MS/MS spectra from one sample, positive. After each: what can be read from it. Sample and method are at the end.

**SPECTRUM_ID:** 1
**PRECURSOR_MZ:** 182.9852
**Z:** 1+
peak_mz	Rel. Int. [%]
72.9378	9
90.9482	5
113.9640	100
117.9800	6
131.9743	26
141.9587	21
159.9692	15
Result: Reads as inorganic or metal-containing ion. (p = 0.80). RT = 0.2 min

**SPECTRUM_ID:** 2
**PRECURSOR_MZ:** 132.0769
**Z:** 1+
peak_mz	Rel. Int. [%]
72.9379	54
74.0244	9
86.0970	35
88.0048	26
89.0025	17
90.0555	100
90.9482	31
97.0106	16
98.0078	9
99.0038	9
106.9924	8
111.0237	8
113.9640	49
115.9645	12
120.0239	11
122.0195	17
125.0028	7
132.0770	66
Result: Tentatively Creatine, CN(CC(=O)O)C(=N)N (C4H9N3O2, [M+H]+). Some main peaks are unassigned, so the spectrum may be mixed. RT = 0.3 min

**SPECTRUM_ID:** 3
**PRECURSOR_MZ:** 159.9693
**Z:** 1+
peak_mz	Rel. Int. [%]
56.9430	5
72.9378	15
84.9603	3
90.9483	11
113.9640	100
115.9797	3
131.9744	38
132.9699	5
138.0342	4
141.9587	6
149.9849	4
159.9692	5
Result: Reads as inorganic or metal-containing ion. (p = 0.80). RT = 0.3 min

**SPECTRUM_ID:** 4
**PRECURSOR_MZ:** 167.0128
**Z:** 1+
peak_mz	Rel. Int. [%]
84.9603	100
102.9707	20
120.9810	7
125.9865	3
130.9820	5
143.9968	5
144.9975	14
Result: Reads as inorganic or metal-containing ion. (p = 0.80). RT = 0.3 min

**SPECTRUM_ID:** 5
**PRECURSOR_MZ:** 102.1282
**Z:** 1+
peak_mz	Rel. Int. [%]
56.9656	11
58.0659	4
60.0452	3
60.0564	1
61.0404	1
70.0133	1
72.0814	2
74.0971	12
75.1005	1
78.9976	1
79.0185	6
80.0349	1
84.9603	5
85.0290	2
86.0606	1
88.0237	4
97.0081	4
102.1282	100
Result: Tentatively Triethylamine, CCN(CC)CC (C6H15N, [M+H]+). RT = 0.3 min

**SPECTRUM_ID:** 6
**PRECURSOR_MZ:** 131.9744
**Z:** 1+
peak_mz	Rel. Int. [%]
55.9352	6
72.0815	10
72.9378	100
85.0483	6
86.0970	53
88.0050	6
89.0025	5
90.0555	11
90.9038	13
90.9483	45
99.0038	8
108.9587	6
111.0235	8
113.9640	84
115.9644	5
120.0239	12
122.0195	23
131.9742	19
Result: Reads as iron adduct ion (FeC2H6NO2+). (p = 0.97). RT = 0.3 min

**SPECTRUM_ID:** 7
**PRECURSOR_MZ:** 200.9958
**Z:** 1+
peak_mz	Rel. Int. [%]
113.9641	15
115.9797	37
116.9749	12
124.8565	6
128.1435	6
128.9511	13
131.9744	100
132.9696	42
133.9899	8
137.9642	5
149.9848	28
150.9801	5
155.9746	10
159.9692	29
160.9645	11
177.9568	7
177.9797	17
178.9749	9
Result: Reads as inorganic or metal-containing ion. (p = 0.80). RT = 0.3 min

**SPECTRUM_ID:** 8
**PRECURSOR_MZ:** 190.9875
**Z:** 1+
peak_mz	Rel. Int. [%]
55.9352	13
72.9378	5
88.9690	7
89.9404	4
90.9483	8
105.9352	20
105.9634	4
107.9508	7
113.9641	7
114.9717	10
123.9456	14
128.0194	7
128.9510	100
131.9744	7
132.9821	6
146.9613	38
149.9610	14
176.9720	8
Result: Reads as inorganic or metal-containing ion. (p = 0.80). RT = 0.3 min

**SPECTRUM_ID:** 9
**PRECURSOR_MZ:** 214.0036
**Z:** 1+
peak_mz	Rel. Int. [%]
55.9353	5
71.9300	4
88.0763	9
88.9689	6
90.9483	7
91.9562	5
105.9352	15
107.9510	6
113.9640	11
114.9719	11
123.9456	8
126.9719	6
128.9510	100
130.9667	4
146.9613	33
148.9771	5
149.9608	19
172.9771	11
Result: Reads as inorganic or metal-containing ion. (p = 0.80). RT = 0.3 min

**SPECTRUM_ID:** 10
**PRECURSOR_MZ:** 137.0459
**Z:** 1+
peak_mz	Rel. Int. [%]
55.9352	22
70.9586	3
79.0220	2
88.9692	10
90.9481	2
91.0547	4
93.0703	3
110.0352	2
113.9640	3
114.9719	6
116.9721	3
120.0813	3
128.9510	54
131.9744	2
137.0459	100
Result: The ion is C5H5N4O+. A better scan would help confirm this. RT = 0.3 min

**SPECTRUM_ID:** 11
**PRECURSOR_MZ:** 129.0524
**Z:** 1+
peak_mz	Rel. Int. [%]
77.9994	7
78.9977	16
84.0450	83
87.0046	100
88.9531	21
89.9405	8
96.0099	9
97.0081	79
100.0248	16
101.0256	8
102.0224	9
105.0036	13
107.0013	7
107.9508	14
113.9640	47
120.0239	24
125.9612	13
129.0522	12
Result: The ion is C4H10NaO3+. Another ion of the same compound would help confirm this. Some main peaks are unassigned, so the spectrum may be mixed. RT = 0.3 min

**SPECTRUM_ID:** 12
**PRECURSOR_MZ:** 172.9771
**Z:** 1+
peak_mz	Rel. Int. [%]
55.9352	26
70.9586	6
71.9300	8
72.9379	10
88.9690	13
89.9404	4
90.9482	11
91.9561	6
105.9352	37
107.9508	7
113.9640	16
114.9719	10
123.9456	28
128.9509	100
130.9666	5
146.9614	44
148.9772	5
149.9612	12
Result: Reads as inorganic or metal-containing ion. (p = 0.80). RT = 0.3 min

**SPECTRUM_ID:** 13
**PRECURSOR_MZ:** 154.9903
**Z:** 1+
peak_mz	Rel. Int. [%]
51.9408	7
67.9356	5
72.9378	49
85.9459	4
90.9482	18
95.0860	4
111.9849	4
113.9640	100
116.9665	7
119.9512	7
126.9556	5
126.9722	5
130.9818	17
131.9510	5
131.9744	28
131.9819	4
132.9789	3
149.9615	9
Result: Reads as inorganic or metal-containing ion. (p = 0.80). RT = 0.4 min

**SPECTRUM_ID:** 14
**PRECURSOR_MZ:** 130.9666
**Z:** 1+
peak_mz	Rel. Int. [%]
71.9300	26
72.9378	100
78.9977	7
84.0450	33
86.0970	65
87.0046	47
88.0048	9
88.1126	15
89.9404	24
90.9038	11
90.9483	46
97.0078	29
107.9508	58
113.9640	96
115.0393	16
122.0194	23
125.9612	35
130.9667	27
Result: Reads as iron adduct ion (FeC2H5NO2+). (p = 0.97). RT = 0.4 min

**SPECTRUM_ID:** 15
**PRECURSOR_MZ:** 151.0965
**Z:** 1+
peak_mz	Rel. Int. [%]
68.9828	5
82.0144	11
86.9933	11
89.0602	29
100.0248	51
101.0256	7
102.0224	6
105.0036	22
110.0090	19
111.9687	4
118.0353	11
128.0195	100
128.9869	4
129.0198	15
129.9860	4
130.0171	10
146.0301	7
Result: The ion is C6H15O4+. Some main peaks are unassigned, so the spectrum may be mixed. RT = 0.4 min

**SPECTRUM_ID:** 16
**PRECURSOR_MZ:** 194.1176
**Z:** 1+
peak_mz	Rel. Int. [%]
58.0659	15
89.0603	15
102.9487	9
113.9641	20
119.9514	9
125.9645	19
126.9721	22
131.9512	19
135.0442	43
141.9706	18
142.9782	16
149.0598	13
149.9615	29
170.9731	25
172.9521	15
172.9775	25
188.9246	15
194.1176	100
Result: The ion is C11H16NO2+. A better scan would help confirm this. Some main peaks are unassigned, so the spectrum may be mixed. RT = 0.4 min

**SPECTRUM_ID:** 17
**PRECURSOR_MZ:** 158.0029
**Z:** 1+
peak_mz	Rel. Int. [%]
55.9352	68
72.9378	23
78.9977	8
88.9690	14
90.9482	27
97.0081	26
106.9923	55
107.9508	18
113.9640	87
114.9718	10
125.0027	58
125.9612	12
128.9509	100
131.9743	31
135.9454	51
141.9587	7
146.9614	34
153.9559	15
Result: Reads as inorganic or metal-containing ion. (p = 0.80). RT = 0.5 min

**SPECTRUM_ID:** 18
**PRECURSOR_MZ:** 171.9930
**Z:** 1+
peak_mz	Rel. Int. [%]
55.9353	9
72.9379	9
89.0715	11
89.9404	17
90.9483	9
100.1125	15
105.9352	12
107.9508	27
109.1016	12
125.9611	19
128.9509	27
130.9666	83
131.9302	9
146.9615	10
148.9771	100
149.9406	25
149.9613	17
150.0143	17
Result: Reads as inorganic or metal-containing ion. (p = 0.80). RT = 0.5 min

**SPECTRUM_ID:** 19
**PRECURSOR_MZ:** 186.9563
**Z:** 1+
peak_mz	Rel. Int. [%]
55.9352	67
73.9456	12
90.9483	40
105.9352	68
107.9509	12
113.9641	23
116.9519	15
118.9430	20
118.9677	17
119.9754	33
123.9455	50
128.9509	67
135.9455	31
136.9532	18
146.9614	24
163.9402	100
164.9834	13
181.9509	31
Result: Reads as inorganic or metal-containing ion. (p = 0.80). RT = 0.5 min

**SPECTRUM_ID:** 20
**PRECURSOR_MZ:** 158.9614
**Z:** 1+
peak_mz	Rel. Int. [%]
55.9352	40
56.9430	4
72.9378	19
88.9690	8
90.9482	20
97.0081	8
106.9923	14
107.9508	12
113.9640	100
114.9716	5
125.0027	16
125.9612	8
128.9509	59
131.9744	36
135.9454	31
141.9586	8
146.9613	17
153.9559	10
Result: Reads as inorganic or metal-containing ion. (p = 0.80). RT = 0.5 min

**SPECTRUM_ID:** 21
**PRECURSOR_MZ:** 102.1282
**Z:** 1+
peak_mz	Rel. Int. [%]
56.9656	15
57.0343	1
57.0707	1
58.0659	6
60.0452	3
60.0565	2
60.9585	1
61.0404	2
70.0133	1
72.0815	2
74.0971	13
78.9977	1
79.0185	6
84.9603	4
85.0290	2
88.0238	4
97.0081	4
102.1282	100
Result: Tentative composition C6H16N+. RT = 0.6 min

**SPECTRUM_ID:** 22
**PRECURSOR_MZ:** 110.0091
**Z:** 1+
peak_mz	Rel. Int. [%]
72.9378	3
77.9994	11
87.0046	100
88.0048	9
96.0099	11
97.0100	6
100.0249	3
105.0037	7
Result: Reads as magnesium adduct ion (MgC3H4NO2+). (p = 0.94). RT = 0.7 min

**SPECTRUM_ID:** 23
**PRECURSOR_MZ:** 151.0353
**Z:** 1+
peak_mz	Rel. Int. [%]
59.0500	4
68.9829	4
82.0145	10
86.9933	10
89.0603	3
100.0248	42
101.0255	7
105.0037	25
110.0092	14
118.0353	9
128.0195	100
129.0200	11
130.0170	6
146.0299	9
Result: Reads as magnesium adduct ion (MgC5H7N2O2+). (p = 0.79). RT = 0.7 min

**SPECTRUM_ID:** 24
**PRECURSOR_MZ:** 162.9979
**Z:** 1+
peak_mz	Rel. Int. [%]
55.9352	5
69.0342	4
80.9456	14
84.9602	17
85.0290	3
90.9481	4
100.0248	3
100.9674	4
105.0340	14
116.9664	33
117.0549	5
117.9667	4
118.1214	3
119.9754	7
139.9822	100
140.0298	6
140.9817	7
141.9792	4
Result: Reads as inorganic or metal-containing ion. (p = 0.80). RT = 0.7 min

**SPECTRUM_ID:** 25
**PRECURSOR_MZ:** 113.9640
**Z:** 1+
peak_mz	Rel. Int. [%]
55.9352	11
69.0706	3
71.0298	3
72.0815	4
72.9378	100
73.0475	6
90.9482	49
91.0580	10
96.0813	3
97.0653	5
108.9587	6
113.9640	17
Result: Reads as iron adduct ion (FeC2H4NO+). (p = 0.97). RT = 0.7 min

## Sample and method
Mass spectrometer: Q Exactive
Study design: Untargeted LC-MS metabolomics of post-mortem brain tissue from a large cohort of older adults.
Sample metadata: run type: blank
Data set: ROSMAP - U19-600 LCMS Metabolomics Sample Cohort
